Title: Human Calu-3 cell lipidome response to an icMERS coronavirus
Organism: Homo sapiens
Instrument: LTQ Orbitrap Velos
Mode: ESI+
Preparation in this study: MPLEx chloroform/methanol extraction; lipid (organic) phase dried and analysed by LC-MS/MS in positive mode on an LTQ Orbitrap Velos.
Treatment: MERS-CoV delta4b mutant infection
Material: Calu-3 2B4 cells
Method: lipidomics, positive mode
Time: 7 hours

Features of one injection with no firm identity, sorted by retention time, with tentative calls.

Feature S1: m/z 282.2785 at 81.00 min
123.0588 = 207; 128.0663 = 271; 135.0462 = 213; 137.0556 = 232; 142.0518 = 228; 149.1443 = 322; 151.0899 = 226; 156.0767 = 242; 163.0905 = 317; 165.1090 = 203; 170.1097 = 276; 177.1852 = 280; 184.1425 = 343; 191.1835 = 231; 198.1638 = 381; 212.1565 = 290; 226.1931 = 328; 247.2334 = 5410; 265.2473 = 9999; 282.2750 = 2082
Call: Best ion formula, uncertain: C18H36NO+. Some main peaks are unassigned, so the spectrum may be mixed.

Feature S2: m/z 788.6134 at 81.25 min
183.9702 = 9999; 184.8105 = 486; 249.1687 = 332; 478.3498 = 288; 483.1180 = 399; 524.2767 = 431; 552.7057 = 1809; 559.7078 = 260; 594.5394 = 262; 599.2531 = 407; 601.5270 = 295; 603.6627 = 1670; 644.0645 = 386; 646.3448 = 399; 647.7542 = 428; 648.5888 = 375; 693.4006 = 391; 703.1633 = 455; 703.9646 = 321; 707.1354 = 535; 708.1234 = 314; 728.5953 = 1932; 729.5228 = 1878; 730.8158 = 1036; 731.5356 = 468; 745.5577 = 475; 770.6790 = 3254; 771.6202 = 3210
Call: Best ion formula, uncertain: C44H87NO8P+.

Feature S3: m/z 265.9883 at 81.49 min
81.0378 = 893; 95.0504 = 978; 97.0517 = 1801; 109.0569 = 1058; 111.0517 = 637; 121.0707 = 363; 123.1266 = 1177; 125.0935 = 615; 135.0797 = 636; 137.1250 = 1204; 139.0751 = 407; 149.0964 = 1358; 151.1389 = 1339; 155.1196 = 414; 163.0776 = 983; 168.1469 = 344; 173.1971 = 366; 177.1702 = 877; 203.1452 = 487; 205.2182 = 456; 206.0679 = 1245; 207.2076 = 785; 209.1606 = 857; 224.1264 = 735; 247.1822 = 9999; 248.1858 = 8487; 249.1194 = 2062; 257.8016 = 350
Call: Likely inorganic or metal-containing ion. This scan alone may not settle the call.

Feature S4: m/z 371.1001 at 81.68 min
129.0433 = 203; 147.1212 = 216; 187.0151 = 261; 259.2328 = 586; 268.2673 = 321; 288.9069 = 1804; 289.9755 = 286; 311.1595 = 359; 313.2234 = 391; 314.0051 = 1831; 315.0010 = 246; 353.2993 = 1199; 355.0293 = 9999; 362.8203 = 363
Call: Likely siloxane background ion. This scan alone may not settle the call.

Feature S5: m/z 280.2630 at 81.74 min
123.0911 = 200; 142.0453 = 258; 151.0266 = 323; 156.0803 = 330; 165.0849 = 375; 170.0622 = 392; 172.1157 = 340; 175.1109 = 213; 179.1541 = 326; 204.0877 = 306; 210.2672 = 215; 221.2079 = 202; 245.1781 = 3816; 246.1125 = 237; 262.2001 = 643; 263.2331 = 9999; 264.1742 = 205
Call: Best ion formula, uncertain: C18H34NO+.

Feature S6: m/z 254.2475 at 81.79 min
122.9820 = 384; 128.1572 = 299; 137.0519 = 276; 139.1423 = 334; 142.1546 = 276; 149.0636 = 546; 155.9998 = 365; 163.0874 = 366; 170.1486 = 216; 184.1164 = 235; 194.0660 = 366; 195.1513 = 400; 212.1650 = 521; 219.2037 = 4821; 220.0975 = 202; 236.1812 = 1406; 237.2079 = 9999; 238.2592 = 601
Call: Composition C16H32NO+; not identified further. This scan alone may not settle the call.

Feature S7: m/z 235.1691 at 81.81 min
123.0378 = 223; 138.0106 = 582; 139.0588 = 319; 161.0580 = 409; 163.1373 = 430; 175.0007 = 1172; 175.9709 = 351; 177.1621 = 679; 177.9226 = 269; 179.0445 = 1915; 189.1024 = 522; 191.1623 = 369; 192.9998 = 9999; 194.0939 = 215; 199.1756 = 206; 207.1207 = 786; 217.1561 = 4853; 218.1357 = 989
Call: Best ion formula, uncertain: C15H23O2+. This scan alone may not settle the call. Some main peaks are unassigned, so the spectrum may be mixed.

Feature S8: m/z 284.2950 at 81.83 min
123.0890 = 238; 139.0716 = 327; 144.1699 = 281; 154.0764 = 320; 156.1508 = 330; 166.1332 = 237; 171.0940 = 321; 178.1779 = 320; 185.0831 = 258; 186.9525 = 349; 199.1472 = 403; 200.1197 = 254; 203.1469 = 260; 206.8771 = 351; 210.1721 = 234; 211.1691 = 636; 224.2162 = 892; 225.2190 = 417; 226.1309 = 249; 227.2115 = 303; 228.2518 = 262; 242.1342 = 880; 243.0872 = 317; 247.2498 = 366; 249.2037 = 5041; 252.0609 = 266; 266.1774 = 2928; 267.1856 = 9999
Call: Best ion formula, uncertain: C18H38NO+. This scan alone may not settle the call.

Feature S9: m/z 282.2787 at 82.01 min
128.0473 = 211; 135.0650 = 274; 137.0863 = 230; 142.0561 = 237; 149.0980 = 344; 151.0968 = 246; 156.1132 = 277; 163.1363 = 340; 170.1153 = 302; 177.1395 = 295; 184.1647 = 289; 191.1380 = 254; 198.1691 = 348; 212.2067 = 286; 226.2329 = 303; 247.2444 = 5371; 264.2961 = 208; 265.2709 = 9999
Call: Best ion formula, uncertain: C18H36NO+. Some main peaks are unassigned, so the spectrum may be mixed.

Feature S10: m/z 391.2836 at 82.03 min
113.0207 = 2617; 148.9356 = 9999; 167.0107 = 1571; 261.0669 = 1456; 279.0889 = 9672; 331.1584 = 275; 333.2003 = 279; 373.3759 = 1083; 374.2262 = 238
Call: Best ion formula, uncertain: C24H39O4+. This scan alone may not settle the call. Some main peaks are unassigned, so the spectrum may be mixed.

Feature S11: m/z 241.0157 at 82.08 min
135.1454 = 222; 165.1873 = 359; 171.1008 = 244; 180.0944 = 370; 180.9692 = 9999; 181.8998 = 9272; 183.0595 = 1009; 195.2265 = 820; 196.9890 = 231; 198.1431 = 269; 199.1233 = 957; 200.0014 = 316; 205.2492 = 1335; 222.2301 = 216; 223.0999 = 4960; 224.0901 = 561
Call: Likely inorganic or metal-containing ion.

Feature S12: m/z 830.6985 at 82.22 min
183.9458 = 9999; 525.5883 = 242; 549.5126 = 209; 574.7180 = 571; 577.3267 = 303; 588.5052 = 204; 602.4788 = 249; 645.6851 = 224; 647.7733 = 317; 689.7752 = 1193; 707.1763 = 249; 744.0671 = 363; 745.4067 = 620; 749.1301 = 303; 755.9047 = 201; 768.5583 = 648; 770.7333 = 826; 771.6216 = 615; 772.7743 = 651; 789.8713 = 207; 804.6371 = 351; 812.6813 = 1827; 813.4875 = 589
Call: Best ion formula, uncertain: C48H97NO7P+. This scan alone may not settle the call. Some main peaks are unassigned, so the spectrum may be mixed.

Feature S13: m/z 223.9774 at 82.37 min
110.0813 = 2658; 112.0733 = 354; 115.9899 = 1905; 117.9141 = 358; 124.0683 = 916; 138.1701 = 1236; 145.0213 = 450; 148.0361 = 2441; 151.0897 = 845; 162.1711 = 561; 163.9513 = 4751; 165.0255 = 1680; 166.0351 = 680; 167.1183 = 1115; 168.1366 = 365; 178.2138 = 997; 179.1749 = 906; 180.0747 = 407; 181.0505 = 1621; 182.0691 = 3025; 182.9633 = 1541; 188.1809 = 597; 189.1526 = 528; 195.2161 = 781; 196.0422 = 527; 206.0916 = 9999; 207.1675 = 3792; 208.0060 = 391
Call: No confident formula. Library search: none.

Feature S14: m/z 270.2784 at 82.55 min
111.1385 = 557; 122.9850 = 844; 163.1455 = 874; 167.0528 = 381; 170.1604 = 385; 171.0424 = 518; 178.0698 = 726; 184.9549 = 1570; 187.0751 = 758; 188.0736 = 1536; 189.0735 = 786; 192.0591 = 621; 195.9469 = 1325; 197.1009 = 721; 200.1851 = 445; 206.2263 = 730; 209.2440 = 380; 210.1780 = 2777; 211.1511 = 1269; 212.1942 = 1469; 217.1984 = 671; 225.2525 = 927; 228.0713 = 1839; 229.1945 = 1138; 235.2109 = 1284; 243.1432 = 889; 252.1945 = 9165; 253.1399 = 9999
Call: Best ion formula, uncertain: C17H36NO+. This scan alone may not settle the call.

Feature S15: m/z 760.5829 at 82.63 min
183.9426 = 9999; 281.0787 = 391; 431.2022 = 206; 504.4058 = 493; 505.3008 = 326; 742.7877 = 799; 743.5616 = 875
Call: Best ion formula, uncertain: C42H83NO8P+. This scan alone may not settle the call. Some main peaks are unassigned, so the spectrum may be mixed.

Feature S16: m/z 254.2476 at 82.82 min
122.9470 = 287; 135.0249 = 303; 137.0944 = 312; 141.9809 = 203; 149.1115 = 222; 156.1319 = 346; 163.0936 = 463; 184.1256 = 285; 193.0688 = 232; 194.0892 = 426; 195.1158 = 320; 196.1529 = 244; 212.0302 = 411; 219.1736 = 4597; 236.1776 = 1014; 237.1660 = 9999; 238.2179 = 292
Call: Composition C16H32NO+; not identified further. This scan alone may not settle the call. Some main peaks are unassigned, so the spectrum may be mixed.

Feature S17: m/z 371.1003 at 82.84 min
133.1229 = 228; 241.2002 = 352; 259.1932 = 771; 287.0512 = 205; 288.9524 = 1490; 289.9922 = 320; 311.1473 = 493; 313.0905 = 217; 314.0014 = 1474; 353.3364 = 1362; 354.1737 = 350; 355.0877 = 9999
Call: Likely siloxane background ion. This scan alone may not settle the call.

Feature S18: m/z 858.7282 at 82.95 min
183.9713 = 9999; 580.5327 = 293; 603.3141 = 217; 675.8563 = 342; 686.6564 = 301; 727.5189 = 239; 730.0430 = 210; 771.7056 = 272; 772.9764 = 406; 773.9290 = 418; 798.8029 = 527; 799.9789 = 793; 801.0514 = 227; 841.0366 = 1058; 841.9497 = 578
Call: Best ion formula, uncertain: C50H101NO7P+. Another ion of the same compound would help confirm this. Some main peaks are unassigned, so the spectrum may be mixed.

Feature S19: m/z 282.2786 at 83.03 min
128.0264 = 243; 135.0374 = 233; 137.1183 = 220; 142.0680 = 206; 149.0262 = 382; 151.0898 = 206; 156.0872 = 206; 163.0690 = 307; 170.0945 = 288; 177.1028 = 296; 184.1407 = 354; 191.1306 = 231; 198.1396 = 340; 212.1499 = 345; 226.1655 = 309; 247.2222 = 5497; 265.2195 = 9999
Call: Composition C18H36NO+; not identified further. This scan alone may not settle the call. Some main peaks are unassigned, so the spectrum may be mixed.
